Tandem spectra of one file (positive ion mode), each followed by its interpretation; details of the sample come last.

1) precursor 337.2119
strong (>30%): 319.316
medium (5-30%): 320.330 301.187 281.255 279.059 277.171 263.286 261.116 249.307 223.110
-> Ion formula probably C18H29N2O4+. This scan alone may not settle the call. Much of the strong signal is not assigned to this ion. Retention time: 30.6 min.

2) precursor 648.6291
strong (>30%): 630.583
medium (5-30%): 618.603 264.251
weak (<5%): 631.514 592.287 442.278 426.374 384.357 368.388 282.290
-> The ion is C42H82NO3+. This scan alone may not settle the call. Much of the strong signal is not assigned to this ion. Retention time: 25.0 min.

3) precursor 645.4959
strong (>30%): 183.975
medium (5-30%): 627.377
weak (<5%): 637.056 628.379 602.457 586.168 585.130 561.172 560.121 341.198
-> Ion formula probably C35H70N2O6P+. Retention time: 11.9 min.

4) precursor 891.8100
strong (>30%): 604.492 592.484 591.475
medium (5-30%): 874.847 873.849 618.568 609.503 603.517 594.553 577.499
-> Ion formula probably C55H107N2O6+. Another ion of the same compound would help confirm this. Retention time: 28.2 min.

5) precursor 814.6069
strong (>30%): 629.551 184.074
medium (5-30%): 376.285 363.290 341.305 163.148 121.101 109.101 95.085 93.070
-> Low-mass fragments fit 163.148 C12H19+, 121.101 C9H13+, 109.101 C8H13+, 95.085 C7H11+, 93.070 C7H9+. Retention time: 18.0 min.

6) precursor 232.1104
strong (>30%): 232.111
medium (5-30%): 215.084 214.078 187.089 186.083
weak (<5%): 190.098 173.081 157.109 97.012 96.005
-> Neutral losses: NH3 to 215.084, CH3NO to 187.089. Retention time: 2.5 min.

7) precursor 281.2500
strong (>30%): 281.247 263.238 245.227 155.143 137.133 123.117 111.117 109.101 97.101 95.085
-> No annotation. Retention time: 9.0 min.

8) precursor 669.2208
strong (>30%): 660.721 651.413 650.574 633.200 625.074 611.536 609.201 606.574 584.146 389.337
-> Neutral losses: 2 H2O to 633.200, C2H4O2 to 609.201. Retention time: 10.4 min.

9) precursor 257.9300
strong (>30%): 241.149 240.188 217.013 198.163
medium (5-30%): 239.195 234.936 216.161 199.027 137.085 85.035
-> No annotation. Retention time: 3.6 min.

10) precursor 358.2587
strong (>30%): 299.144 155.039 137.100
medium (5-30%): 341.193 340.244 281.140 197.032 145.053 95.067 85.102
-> The ion is C19H36NO5+. This scan alone may not settle the call. Much of the strong signal is not assigned to this ion. Retention time: 3.2 min.

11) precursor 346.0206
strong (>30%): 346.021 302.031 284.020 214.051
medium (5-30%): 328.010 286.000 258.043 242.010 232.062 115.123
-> Likely metal adduct ion. Retention time: 2.1 min.

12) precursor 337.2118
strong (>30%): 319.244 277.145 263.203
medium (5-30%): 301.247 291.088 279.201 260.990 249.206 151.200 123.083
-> Ion formula probably C18H29N2O4+. Much of the strong signal is not assigned to this ion. Retention time: 32.3 min.

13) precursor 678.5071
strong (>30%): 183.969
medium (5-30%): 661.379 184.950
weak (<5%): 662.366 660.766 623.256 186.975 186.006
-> Likely inorganic or metal-containing ion. Retention time: 16.1 min.

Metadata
Sample origin: Homo sapiens
MS platform: LTQ Velos ETD
Method: LC-MS/MS lipidomics positive mode
Clinical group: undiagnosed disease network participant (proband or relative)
Material: blood plasma
Study: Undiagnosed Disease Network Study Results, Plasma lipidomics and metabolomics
